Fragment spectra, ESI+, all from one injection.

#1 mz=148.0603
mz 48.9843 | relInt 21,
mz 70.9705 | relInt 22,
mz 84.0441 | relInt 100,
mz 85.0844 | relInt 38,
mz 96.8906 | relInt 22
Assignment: Neutral losses: CH2O2 + H2O to 84.0441. Ion C5H10NO4+, likely [M+H]+ of C5H9NO4; structure open. Much of the strong signal is not assigned to this ion. The spectrum may be mixed. Retention time: 1119 s. Collision energy 50.

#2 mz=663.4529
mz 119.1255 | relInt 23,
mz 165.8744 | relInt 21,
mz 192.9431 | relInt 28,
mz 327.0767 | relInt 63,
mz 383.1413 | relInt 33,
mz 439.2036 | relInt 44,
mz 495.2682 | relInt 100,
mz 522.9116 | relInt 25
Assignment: Ion formula C42H64O4P+; adduct and structure open. This scan alone may not settle the call. Retention time: 1119 s. Collision energy 50.

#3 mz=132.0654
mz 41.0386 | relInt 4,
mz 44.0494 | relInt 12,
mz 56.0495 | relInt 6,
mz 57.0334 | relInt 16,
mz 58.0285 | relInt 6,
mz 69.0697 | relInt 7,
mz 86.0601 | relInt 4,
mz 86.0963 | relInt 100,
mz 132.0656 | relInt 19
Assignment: Peaks explained: 58.0285 C2H4NO+, 57.0334 C3H5O+, 56.0495 C3H6N+, 44.0494 C2H6N+. Ion formula C5H10NO3+; adduct and structure open. Much of the strong signal is not assigned to this ion. The spectrum may be mixed. Retention time: 1119 s. Collision energy 50.

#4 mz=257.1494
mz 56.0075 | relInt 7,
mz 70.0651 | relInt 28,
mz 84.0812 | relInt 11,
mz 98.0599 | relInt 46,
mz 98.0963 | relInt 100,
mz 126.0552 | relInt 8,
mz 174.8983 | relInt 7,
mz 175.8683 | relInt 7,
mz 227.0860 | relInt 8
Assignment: Fragment formulas: 98.0963 C6H12N+, 98.0599 C5H8NO+. Ion C12H21N2O4+, likely [M+H]+ of C12H20N2O4; structure open. Class: Carboxylic acids and derivatives. (p = 0.75). Retention time: 1120 s. Collision energy 50.
Candidates for C12H20N2O4 [M+H]+, with the chance of each: CCC(C)C(NC(=O)CN1CCCC1=O)C(=O)O: 0.10 | CC(C)CC(NC(=O)C1CCCN1C=O)C(=O)O (in silico): 0.06 | CCC(C)C(NC(=O)C1CCCN1C=O)C(=O)O (in silico): 0.05 | CC(C)CC(NC(=O)CN1CCCC1=O)C(=O)O: 0.03 | not listed: 0.76

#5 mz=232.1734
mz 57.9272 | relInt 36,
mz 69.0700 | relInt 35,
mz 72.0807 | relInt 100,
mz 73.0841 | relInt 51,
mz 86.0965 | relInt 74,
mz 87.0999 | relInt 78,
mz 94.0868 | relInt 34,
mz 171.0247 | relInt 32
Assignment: Ion formula C11H23N2O3+; adduct and structure open. The selected precursor is its M+1 isotope peak. Retention time: 1120 s. Collision energy 50.

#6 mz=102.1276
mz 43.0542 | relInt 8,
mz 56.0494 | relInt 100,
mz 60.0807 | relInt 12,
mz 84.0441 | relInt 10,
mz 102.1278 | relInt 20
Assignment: Fragment formulas: 60.0807 C3H10N+, 43.0542 C3H7+. Ion C6H16N+, likely [M+H]+ of C6H15N; structure open. The spectrum may be mixed. Retention time: 1120 s. Collision energy 50.

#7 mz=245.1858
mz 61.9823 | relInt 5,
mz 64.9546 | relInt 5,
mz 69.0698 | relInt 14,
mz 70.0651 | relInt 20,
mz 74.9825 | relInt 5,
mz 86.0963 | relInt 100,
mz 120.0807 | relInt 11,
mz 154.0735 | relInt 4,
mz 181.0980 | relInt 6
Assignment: Fragment formulas: 120.0807 C8H10N+, 86.0963 C5H12N+, 70.0651 C4H8N+, 69.0698 C5H9+. [M+H]+ of C12H24N2O3; a weak lead is H-Leu-Ile-OH, CCC(C)C(NC(=O)C(N)CC(C)C)C(=O)O or something close to it. Class: Carboxylic acids and derivatives. (p = 0.57). Retention time: 1120 s. Collision energy 50.

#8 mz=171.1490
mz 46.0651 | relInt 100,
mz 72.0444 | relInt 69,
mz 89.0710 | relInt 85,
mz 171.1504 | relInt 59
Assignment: Fragments: 89.0710 C3H9N2O+, 72.0444 C3H6NO+, 46.0651 C2H8N+. Tentatively 3-Cyclohexyl-1,1-dimethylurea, CN(C)C(=O)NC1CCCCC1 (C9H18N2O, [M+H]+). Class: Organic carbonic acids and derivatives. (p = 0.65). Retention time: 1121 s. Collision energy 50.
Candidates for C9H18N2O [M+H]+, with the chance of each: 3-Cyclohexyl-1,1-dimethylurea, CN(C)C(=O)NC1CCCCC1: 0.65 | not listed: 0.35

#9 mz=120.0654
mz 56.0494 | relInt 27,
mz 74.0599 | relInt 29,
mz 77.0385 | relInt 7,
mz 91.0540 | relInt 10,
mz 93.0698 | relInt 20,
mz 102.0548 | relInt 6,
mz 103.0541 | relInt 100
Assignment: Neutral losses: CH2O2 to 74.0599, CH2O2 + H2O to 56.0494. Assigned ions: 102.0548 C4H8NO2+, 74.0599 C3H8NO+, 56.0494 C3H6N+. Ion formula C4H10NO3+; adduct and structure open. Retention time: 1121 s. Collision energy 50.

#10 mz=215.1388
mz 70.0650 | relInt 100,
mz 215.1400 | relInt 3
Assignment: [M+H]+ of C10H18N2O3; probably H-Pro-Val-OH, CC(C)C(NC(=O)C1CCCN1)C(=O)O or a near isomer. Class: Carboxylic acids and derivatives. (p = 0.78). Retention time: 1121 s. Collision energy 50.
Candidates for C10H18N2O3 [M+H]+, with the chance of each: H-Pro-Val-OH, CC(C)C(NC(=O)C1CCCN1)C(=O)O: 0.78 | not listed: 0.22

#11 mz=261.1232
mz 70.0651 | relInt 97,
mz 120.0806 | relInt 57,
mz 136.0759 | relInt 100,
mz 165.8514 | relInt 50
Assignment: Assigned ions: 136.0759 C8H10NO+, 120.0806 C8H10N+, 70.0651 C4H8N+. [M+H]+ of C14H16N2O3; a weak lead is cyclo(tyrosyl-prolyl), O=C1NC(Cc2ccc(O)cc2)C(=O)N2CCCC12 or something close to it. Class: Carboxylic acids and derivatives. (p = 0.62) The spectrum may be mixed. Retention time: 1122 s. Collision energy 50.
Candidates for C14H16N2O3 [M+H]+, with the chance of each: cyclo(tyrosyl-prolyl), O=C1NC(Cc2ccc(O)cc2)C(=O)N2CCCC12: 0.35 | not listed: 0.65

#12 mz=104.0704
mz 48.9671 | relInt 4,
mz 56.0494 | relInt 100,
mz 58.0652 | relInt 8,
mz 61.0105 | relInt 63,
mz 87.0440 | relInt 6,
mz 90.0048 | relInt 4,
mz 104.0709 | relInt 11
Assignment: Fragment formulas: 58.0652 C3H8N+, 56.0494 C3H6N+. Ion C4H10NO2+, likely [M+H]+ of C4H9NO2; structure open. (p = 0.86). Retention time: 1122 s. Collision energy 50.
Candidates for C4H9NO2 [M+H]+, with the chance of each: (3-aminooxetan-3-yl)methanol, NC1(CO)COC1: 0.11 | not listed: 0.89

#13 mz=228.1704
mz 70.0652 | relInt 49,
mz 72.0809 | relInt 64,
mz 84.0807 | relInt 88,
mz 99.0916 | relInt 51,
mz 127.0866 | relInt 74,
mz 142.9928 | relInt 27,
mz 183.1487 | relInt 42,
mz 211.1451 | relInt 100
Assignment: Neutral losses: NH3 to 211.1451, CH3NO to 183.1487. Fragment formulas: 127.0866 C6H11N2O+, 99.0916 C5H11N2+, 84.0807 C5H10N+, 72.0809 C4H10N+. Ion formula C11H22N3O2+; adduct and structure open. (p = 0.97). Retention time: 1122 s. Collision energy 50.

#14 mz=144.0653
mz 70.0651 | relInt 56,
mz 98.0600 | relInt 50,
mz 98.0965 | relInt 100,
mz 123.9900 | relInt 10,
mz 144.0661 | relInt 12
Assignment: Neutral losses: CH2O2 to 98.0600, C2H2O3 to 70.0651. Fragments: 98.0600 C5H8NO+, 70.0651 C4H8N+. Ion formula C6H10NO3+; adduct and structure open. Retention time: 1123 s. Collision energy 50.

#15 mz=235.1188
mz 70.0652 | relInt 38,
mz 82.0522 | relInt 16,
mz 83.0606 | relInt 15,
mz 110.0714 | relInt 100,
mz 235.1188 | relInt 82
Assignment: Fragments: 110.0714 C5H8N3+, 83.0606 C4H7N2+, 70.0652 C4H8N+. Likely Cyclo(his-pro), O=C1C(Cc2cnc[nH]2)N=C(O)C2CCCN12 (C11H14N4O2, [M+H]+). Class: Carboxylic acids and derivatives. (p = 0.85). Retention time: 1123 s. Collision energy 50.
Candidates for C11H14N4O2 [M+H]+, with the chance of each: Cyclo(his-pro), O=C1C(Cc2cnc[nH]2)N=C(O)C2CCCN12: 0.85 | not listed: 0.15

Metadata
MS platform: Thermo Orbitrap Exploris 240
Run type: pooled QC
Sample: material: Bacterial cells
Project: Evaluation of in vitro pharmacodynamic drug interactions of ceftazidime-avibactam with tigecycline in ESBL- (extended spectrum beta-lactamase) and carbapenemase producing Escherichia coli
